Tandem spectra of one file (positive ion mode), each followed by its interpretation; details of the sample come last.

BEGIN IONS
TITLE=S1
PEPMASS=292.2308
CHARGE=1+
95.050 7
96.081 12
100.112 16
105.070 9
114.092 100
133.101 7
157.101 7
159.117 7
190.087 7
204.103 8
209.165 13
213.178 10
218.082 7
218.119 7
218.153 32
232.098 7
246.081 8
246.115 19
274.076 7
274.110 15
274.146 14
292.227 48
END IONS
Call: Low-mass fragments fit 100.112 C6H14N+. No formula scored well. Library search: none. Observed at 179 s.

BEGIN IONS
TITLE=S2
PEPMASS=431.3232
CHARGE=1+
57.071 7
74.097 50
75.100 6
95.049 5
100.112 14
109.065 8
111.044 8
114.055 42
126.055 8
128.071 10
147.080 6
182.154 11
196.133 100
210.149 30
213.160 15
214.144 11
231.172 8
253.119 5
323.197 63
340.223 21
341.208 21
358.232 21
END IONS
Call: Low-mass fragments fit 147.080 C10H11O+, 128.071 C6H10NO2+, 126.055 C6H8NO2+, 114.055 C5H8NO2+, 111.044 C6H7O2+, 109.065 C7H9O+, 100.112 C6H14N+, 95.049 C6H7O+, 74.097 C4H12N+. Formula candidates: C21H43N4O5+ (score 0.12, explains 51%). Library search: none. Observed at 179 s.

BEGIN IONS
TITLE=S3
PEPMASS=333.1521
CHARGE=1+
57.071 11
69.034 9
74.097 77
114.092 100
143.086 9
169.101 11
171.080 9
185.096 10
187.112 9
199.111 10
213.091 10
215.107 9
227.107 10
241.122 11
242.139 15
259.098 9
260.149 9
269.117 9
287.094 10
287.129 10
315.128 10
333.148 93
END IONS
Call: Low-mass fragments fit 143.086 C11H11+, 114.092 C6H12NO+. No formula scored well. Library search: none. Observed at 180 s.

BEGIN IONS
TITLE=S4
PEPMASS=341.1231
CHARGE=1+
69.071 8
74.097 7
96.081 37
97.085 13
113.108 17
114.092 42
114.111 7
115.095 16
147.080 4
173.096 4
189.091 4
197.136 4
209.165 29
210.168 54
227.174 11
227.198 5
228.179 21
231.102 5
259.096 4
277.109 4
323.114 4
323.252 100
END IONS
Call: Ion formula probably C16H21O8+. This scan alone may not settle the call. Much of the strong signal is not assigned to this ion. Observed at 182 s.

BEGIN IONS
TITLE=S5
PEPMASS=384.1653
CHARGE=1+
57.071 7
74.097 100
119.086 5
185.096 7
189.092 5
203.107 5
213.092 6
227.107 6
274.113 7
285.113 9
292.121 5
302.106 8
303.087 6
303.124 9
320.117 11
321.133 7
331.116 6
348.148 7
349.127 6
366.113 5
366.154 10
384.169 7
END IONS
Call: Composition C18H26NO8+; not identified further. This scan alone may not settle the call. Estimated probability 0.93. Observed at 183 s.
Assigned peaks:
- 57.071 = C4H9+
- 119.086 = C9H11+
- 185.096 = C13H13O+
- 189.092 = C12H13O2+
- 203.107 = C13H15O2+
- 227.107 = C15H15O2+
- 285.113 = C17H17O4+ (CH9NO4 lost)
- 303.087 = C16H15O6+ (C2H11NO2 lost)
- 303.124 = C17H19O5+ (CH7NO3 lost)
- 384.169 = precursor

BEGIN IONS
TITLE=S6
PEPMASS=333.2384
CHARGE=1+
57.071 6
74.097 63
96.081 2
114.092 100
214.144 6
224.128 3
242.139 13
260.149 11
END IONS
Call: C16H33N2O5+; most likely C16H29NO5 as [M+NH4]+. No structure assigned. Class: Fatty Acyls. Estimated probability 0.87. Observed at 183 s.
Assigned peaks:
- 57.071 = C4H9+
- 74.097 = C4H12N+
- 114.092 = C6H12NO+
- 214.144 = C11H20NO3+
- 260.149 = C12H22NO5+ (C4H11N lost)

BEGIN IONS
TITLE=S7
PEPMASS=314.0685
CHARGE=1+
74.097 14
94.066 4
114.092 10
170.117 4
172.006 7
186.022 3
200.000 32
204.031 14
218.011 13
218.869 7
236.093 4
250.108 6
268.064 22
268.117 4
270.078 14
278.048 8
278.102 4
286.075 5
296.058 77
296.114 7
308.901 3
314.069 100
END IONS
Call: Likely iron adduct ion: FeC13H19N2O2Na+. Estimated probability 0.72. Observed at 183 s.

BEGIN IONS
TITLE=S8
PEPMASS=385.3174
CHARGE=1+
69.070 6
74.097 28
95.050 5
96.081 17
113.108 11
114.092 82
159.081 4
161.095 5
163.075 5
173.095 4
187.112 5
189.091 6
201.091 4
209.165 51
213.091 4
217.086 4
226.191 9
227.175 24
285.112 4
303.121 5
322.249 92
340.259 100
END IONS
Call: Precursor loses C2H7N to 340.259. Low-mass fragments fit 114.092 C6H12NO+, 113.108 C6H13N2+, 96.081 C6H10N+, 74.097 C4H12N+, 69.070 C5H9+. No formula scored well. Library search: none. Observed at 184 s.

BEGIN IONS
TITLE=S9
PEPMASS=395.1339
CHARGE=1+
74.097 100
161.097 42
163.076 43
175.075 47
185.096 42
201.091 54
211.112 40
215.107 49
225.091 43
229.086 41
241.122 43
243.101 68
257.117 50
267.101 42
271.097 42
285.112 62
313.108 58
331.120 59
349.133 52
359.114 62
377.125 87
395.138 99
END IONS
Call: C19H23O9+; most likely C19H22O9 as [M+H]+. No structure assigned. Estimated probability 0.89. Observed at 185 s.
Assigned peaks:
- 161.097 = C11H13O+
- 163.076 = C10H11O2+
- 175.075 = C11H11O2+
- 185.096 = C13H13O+
- 201.091 = C13H13O2+
- 211.112 = C15H15O+
- 215.107 = C14H15O2+
- 225.091 = C15H13O2+
- 229.086 = C14H13O3+
- 241.122 = C16H17O2+
- 257.117 = C16H17O3+
- 271.097 = C16H15O4+
- 285.112 = C17H17O4+
- 313.108 = C18H17O5+ (CH6O4 lost)
- 359.114 = C19H19O7+ (2 H2O lost)
- 377.125 = C19H21O8+ (H2O lost)
- 395.138 = precursor

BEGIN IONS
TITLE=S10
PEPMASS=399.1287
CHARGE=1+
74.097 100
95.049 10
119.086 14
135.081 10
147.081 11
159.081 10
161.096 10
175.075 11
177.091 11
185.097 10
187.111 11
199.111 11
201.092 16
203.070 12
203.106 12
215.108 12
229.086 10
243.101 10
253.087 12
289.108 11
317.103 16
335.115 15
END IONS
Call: Ion formula probably C18H23O10+. This scan alone may not settle the call. Estimated probability 0.80. Observed at 185 s.
Assigned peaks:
- 95.049 = C6H7O+
- 119.086 = C9H11+
- 135.081 = C9H11O+
- 147.081 = C10H11O+
- 159.081 = C11H11O+
- 161.096 = C11H13O+
- 175.075 = C11H11O2+
- 177.091 = C11H13O2+
- 185.097 = C13H13O+
- 187.111 = C13H15O+
- 199.111 = C14H15O+
- 201.092 = C13H13O2+
- 203.070 = C12H11O3+
- 215.108 = C14H15O2+
- 229.086 = C14H13O3+
- 253.087 = C16H13O3+
- 289.108 = C16H17O5+
- 317.103 = C17H17O6+ (CH6O4 lost)

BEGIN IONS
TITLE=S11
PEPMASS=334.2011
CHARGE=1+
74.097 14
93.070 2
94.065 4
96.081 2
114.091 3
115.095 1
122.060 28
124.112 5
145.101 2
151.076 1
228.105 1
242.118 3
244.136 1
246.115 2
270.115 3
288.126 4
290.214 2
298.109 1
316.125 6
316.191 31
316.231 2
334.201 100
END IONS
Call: C19H28NO4+; most likely C19H27NO4 as [M+H]+. No structure assigned. Estimated probability 0.73. Observed at 186 s.
Assigned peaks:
- 74.097 = C4H12N+
- 93.070 = C7H9+
- 94.065 = C6H8N+
- 96.081 = C6H10N+
- 114.091 = C6H12NO+
- 122.060 = C7H8NO+
- 124.112 = C8H14N+
- 145.101 = C11H13+
- 151.076 = C9H11O2+
- 316.191 = C19H26NO3+ (H2O lost)
- 334.201 = precursor

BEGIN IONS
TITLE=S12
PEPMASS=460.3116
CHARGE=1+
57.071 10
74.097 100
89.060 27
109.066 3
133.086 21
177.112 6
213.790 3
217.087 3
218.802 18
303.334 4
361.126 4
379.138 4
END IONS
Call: Ion formula probably C20H46NO10+. Estimated probability 0.57. Observed at 187 s.
Assigned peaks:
- 57.071 = C4H9+
- 89.060 = C4H9O2+
- 133.086 = C6H13O3+
- 177.112 = C8H17O4+

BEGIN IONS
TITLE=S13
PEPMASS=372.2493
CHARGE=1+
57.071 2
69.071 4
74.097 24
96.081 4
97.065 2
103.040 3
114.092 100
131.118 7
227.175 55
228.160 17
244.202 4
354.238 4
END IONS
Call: C18H34N3O5+; most likely C18H33N3O5 as [M+H]+. No structure assigned. Estimated probability 0.85. Observed at 187 s.
Assigned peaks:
- 74.097 = C4H12N+
- 96.081 = C6H10N+
- 114.092 = C6H12NO+
- 131.118 = C6H15N2O+
- 227.175 = C12H23N2O2+
- 228.160 = C12H22NO3+
- 244.202 = C12H26N3O2+

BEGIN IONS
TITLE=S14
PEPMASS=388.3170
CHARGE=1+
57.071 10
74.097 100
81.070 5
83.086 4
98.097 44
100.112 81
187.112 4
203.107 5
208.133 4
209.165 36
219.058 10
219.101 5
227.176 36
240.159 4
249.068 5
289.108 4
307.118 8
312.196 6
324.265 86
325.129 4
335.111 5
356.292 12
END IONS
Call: Ion formula probably C20H42N3O4+. Estimated probability 0.57. Observed at 188 s.
Assigned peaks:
- 57.071 = C4H9+
- 74.097 = C4H12N+
- 81.070 = C6H9+
- 98.097 = C6H12N+
- 100.112 = C6H14N+
- 203.107 = C13H15O2+
- 208.133 = C12H18NO2+
- 209.165 = C12H21N2O+
- 227.176 = C12H23N2O2+
- 324.265 = C18H34N3O2+ (C2H8O2 lost)
- 356.292 = C19H38N3O3+ (CH4O lost)

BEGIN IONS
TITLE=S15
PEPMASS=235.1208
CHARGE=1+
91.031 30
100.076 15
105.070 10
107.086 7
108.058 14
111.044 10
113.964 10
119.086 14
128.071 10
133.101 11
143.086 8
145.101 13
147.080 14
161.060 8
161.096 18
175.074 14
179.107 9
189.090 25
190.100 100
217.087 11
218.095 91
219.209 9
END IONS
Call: Ion formula probably C10H20ClN2O2+. This ion alone may not settle the call. Estimated probability 0.62. Observed at 189 s.
Assigned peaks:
- 91.031 = C4H8Cl+
- 100.076 = C5H10NO+
- 105.070 = C8H9+
- 107.086 = C8H11+
- 108.058 = C4H11ClN+
- 111.044 = C6H7O2+
- 119.086 = C9H11+
- 128.071 = C6H10NO2+
- 133.101 = C10H13+
- 190.100 = C9H17ClNO+ (CH3NO lost)
- 218.095 = C10H17ClNO2+ (NH3 lost)

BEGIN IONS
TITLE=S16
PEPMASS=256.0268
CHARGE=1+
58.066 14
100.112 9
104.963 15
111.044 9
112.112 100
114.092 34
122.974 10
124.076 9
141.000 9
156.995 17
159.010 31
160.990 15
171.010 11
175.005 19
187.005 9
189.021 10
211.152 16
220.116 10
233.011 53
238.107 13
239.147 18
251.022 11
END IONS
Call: Likely iron adduct ion: FeC9H14NO4+. Estimated probability 0.87. Observed at 190 s.

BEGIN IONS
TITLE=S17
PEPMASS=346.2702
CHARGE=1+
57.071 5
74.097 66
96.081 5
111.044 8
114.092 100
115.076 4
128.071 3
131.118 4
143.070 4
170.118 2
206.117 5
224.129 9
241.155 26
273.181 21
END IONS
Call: Formula candidates: C17H36N3O4+ (score 0.60, explains 63%). Under C17H36N3O4+: peaks explained: 273.181 C13H25N2O4+, 131.118 C6H15N2O+, 114.092 C6H12NO+, 111.044 C6H7O2+, 96.081 C6H10N+, 74.097 C4H12N+, 57.071 C4H9+. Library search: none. Observed at 191 s.

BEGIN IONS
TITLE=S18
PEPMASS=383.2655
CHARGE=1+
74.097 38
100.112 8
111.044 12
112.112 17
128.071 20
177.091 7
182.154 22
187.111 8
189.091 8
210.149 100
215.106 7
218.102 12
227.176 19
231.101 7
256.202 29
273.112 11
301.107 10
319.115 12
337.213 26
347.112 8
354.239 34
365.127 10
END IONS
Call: C19H35N4O4+; most likely C19H34N4O4 as [M+H]+. No structure assigned. This scan alone may not settle the call. Estimated probability 0.81. Observed at 192 s.
Assigned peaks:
- 74.097 = C4H12N+
- 100.112 = C6H14N+
- 111.044 = C6H7O2+
- 112.112 = C7H14N+
- 128.071 = C6H10NO2+
- 177.091 = C11H13O2+
- 182.154 = C11H20NO+
- 187.111 = C13H15O+
- 189.091 = C12H13O2+
- 210.149 = C12H20NO2+
- 227.176 = C12H23N2O2+
- 256.202 = C13H26N3O2+
- 337.213 = C18H29N2O4+ (CH6N2 lost)
- 354.239 = C18H32N3O4+ (CH3N lost)

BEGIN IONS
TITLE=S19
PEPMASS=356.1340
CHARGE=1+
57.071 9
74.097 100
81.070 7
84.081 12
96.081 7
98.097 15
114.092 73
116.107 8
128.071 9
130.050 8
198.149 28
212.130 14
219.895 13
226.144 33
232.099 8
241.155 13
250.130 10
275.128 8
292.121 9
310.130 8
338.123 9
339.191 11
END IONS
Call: Ion formula probably C16H22NO8+. This scan alone may not settle the call. Estimated probability 0.88. Observed at 193 s.
Assigned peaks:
- 57.071 = C4H9+
- 74.097 = C4H12N+
- 81.070 = C6H9+
- 84.081 = C5H10N+
- 96.081 = C6H10N+
- 98.097 = C6H12N+
- 114.092 = C6H12NO+
- 116.107 = C6H14NO+
- 128.071 = C6H10NO2+
- 130.050 = C5H8NO3+
- 212.130 = C11H18NO3+
- 226.144 = C12H20NO3+
- 310.130 = C15H20NO6+ (CH2O2 lost)

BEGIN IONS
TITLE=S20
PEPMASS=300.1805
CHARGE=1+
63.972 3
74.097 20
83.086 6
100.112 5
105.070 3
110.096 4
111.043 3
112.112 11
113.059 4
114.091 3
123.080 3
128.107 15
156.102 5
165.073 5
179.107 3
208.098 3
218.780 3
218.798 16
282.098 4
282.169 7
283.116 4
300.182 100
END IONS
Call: Ion formula probably C15H26NO5+. Estimated probability 0.87. Observed at 193 s.
Assigned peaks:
- 74.097 = C4H12N+
- 83.086 = C6H11+
- 100.112 = C6H14N+
- 105.070 = C8H9+
- 110.096 = C7H12N+
- 111.043 = C6H7O2+
- 112.112 = C7H14N+
- 114.091 = C6H12NO+
- 123.080 = C8H11O+
- 128.107 = C7H14NO+
- 156.102 = C8H14NO2+
- 179.107 = C11H15O2+
- 300.182 = precursor

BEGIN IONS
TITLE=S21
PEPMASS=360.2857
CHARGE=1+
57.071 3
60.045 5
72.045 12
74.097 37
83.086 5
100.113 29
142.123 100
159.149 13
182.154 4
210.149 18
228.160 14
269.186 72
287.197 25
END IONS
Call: C18H38N3O4+; most likely C18H34N2O4 as [M+NH4]+. No structure assigned. This scan alone may not settle the call. Estimated probability 0.82. Observed at 194 s.
Assigned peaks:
- 60.045 = C2H6NO+
- 72.045 = C3H6NO+
- 74.097 = C4H12N+
- 83.086 = C6H11+
- 100.113 = C6H14N+
- 142.123 = C8H16NO+
- 159.149 = C8H19N2O+
- 228.160 = C12H22NO3+
- 287.197 = C14H27N2O4+ (C4H11N lost)

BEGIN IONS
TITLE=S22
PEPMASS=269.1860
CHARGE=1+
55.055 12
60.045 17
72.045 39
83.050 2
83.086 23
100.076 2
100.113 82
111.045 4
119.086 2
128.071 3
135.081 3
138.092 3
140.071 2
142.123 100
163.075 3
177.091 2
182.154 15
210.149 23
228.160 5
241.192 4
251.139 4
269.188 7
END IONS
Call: Ion formula probably C14H25N2O3+. Estimated probability 0.75. Observed at 194 s.
Assigned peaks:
- 55.055 = C4H7+
- 60.045 = C2H6NO+
- 72.045 = C3H6NO+
- 83.086 = C6H11+
- 100.113 = C6H14N+
- 142.123 = C8H16NO+
- 182.154 = C11H20NO+ (C3H5NO2 lost)
- 210.149 = C12H20NO2+ (C2H5NO lost)
- 228.160 = C12H22NO3+ (C2H3N lost)
- 269.188 = precursor

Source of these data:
Source given for the study: environmental samples
Mass spectrometer: Q Exactive
Study design: Marine dissolved organic matter was solid-phase extracted (PPL) from seawater samples collected during the EXPORTS field campaign, including CTD casts and shipboard incubation experiments.
Preparation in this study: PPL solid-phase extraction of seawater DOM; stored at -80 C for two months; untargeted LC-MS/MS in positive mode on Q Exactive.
Method: LC-MS/MS positive mode, Q Exactive
Setting: shipboard incubation experiment
Material: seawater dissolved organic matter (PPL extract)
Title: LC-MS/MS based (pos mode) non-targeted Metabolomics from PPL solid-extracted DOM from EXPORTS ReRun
Tags: dom, EXPORTS, Marine Metabolomics
